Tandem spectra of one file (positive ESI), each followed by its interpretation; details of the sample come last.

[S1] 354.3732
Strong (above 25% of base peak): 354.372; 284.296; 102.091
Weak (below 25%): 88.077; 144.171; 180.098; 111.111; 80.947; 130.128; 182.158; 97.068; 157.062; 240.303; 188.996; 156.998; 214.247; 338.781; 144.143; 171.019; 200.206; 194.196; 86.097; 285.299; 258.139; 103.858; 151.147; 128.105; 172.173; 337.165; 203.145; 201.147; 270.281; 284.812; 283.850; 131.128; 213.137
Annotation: Ion C23H48NO+, likely [M+H]+ of C23H47NO; structure open. Eluted at 617 s.

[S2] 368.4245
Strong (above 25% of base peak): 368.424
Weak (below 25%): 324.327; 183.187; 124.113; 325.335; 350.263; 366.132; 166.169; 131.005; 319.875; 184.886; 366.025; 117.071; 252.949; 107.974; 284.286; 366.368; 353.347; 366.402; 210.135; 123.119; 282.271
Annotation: Tentative composition C25H54N+. This scan alone may not settle the call. Eluted at 628 s.

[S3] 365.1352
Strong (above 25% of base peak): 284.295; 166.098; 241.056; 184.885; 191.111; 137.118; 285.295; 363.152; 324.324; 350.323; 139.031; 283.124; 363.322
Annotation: Tentative composition C20H22NaO5+. This spectrum alone may not be enough to confirm it. Some main peaks are unassigned, so the spectrum may be mixed. Eluted at 630 s.

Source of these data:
Study organism: Homo sapiens
Mass spectrometer: maXis
Preparation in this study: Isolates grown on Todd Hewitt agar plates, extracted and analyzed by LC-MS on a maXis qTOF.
Data set: CF Strains Todd Hewitt Agar
Tags: Cystic fibrosis, bacterial isolates
